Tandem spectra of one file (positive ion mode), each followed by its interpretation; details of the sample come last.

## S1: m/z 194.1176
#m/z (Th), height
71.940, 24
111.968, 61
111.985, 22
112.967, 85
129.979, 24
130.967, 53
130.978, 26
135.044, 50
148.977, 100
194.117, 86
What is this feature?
Tentative composition C11H16NO2+. Some main peaks are unassigned, so the spectrum may be mixed. Elutes at 9.1 min.

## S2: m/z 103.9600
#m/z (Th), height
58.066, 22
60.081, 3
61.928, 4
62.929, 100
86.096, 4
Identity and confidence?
Likely inorganic or metal-containing ion. This scan alone may not settle the call. Elutes at 9.2 min.

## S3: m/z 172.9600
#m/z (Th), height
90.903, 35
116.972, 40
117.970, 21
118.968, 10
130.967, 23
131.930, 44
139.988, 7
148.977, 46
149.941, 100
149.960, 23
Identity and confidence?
Likely inorganic or metal-containing ion. Elutes at 9.2 min.

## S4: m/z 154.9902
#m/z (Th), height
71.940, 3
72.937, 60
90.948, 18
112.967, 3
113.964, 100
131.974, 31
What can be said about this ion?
Likely inorganic or metal-containing ion. Elutes at 9.2 min.

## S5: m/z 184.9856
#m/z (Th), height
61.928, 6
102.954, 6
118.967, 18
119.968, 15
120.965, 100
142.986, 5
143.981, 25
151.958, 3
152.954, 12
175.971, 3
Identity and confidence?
Likely inorganic or metal-containing ion. Elutes at 9.2 min.

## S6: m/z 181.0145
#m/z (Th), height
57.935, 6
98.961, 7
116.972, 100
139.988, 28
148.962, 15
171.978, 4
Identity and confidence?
Likely inorganic or metal-containing ion. Elutes at 9.2 min.

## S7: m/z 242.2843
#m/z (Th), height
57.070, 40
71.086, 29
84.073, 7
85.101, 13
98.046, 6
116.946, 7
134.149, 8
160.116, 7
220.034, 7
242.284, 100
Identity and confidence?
Ion formula C16H36N+; adduct and structure open. This scan alone may not settle the call. Elutes at 9.2 min.
Annotated peaks: 242.284 C16H36N+ precursor; 85.101 C6H13+; 71.086 C5H11+; 57.070 C4H9+

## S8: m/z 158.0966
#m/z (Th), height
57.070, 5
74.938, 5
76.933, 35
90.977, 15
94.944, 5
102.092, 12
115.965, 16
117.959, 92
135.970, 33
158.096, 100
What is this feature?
Likely inorganic or metal-containing ion. Elutes at 9.2 min.

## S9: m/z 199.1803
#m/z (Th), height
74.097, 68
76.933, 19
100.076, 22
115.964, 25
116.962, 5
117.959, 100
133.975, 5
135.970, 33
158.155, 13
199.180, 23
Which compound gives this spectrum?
C11H23N2O+; most likely C11H22N2O as [M+H]+. No structure assigned. Some main peaks are unassigned, so the spectrum may be mixed. Elutes at 9.2 min.

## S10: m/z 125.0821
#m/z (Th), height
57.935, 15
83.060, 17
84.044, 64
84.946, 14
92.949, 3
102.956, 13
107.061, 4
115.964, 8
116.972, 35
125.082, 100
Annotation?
Tentative composition C5H9N4+. Elutes at 9.3 min.

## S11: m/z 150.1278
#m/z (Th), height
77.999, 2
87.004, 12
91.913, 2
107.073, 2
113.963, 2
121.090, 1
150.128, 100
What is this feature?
Tentative composition C10H16N+. Elutes at 9.3 min.

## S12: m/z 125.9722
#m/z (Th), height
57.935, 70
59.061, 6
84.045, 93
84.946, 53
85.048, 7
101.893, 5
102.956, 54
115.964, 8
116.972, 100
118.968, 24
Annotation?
Likely inorganic or metal-containing ion. Elutes at 9.3 min.

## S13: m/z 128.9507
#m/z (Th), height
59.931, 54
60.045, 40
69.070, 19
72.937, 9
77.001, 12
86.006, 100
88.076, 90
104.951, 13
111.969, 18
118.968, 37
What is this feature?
Likely inorganic or metal-containing ion. This scan alone may not settle the call. Elutes at 9.3 min.

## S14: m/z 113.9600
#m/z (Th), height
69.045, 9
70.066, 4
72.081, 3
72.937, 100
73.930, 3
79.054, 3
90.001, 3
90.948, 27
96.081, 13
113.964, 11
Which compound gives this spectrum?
Likely inorganic or metal-containing ion. Elutes at 9.3 min.

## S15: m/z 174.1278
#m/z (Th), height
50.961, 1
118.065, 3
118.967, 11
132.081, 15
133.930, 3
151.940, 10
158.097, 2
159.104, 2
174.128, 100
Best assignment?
C12H16N+; most likely C12H15N as [M+H]+. No structure assigned. Elutes at 9.3 min.

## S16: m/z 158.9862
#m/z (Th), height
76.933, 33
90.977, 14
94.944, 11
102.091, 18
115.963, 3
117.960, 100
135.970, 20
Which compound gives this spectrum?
Likely inorganic or metal-containing ion. Elutes at 9.3 min.

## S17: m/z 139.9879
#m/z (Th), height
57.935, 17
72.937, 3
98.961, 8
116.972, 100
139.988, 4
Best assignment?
Likely inorganic or metal-containing ion. Elutes at 9.4 min.

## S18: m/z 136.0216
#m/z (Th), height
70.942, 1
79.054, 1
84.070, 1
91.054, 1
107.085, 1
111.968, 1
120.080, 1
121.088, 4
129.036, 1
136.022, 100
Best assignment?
Tentative composition C7H6NS+. This scan alone may not settle the call. Elutes at 9.5 min.

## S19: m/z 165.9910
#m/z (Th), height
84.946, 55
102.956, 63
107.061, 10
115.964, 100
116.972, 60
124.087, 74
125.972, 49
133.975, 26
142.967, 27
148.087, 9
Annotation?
Likely inorganic or metal-containing ion. Elutes at 9.5 min.

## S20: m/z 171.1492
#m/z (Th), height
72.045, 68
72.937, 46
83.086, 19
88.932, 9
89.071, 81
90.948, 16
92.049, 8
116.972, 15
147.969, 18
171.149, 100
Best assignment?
Tentatively 3-Cyclohexyl-1,1-dimethylurea, CN(C)C(=O)NC1CCCCC1 (C9H18N2O, [M+H]+). Elutes at 9.5 min.
Possible structures for C9H18N2O [M+H]+ (probability): 3-Cyclohexyl-1,1-dimethylurea, CN(C)C(=O)NC1CCCCC1: 58%; other: 42%
Annotated peaks: 171.149 C9H19N2O+ precursor; 92.049 C6H6N+; 89.071 C3H9N2O+; 83.086 C6H11+; 72.045 C3H6NO+

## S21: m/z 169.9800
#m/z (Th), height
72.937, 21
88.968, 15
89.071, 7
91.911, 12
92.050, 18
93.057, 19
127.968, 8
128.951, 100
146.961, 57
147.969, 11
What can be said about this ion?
Likely inorganic or metal-containing ion. Elutes at 9.5 min.

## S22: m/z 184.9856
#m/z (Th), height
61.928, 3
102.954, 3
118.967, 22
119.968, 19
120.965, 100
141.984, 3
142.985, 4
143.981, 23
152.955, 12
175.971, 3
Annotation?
Likely inorganic or metal-containing ion. Elutes at 9.7 min.

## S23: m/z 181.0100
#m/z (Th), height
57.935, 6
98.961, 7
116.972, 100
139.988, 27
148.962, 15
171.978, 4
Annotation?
Likely inorganic or metal-containing ion. Elutes at 9.7 min.

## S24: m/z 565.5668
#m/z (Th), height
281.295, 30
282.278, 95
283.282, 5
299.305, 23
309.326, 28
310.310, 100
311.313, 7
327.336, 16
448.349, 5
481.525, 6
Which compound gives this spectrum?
[M+H]+ of C36H72N2O2; probably N-[2-(hexadecanoylamino)ethyl]octadecanamide, CCCCCCCCCCCCCCCCCC(=O)NCCNC(=O)CCCCCCCCCCCCCCC or a near isomer. Elutes at 9.8 min.
Possible structures for C36H72N2O2 [M+H]+ (probability): N-[2-(hexadecanoylamino)ethyl]octadecanamide, CCCCCCCCCCCCCCCCCC(=O)NCCNC(=O)CCCCCCCCCCCCCCC: 73%; other: 27%
Annotated peaks: 327.336 C20H43N2O+; 310.310 C20H40NO+; 309.326 C20H41N2+; 299.305 C18H39N2O+; 282.278 C18H36NO+; 281.295 C18H37N2+

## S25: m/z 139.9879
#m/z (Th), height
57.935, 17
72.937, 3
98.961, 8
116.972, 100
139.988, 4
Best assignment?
Likely inorganic or metal-containing ion. Elutes at 9.9 min.

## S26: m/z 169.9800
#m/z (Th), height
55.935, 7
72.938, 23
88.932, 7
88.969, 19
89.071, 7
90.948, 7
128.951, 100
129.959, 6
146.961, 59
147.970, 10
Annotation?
Likely inorganic or metal-containing ion. Elutes at 10.0 min.

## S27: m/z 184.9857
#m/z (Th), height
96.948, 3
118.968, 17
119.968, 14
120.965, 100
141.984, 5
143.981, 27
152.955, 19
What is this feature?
Likely inorganic or metal-containing ion. Elutes at 10.2 min.

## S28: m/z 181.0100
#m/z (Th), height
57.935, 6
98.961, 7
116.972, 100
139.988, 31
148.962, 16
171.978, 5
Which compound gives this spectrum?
Likely inorganic or metal-containing ion. Elutes at 10.2 min.

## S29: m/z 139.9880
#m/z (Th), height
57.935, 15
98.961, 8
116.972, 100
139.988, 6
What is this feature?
Likely inorganic or metal-containing ion. Elutes at 10.4 min.

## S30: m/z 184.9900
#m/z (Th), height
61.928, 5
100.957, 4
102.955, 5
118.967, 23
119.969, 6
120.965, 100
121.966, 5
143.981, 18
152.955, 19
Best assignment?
Likely inorganic or metal-containing ion. Elutes at 10.7 min.

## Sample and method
Instrument: Q Exactive
Method: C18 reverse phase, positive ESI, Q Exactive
Run type: blank
Dataset: ABX 3D Mouse Plates 17-21
Keywords: Antibiotics, mouse models
Accession: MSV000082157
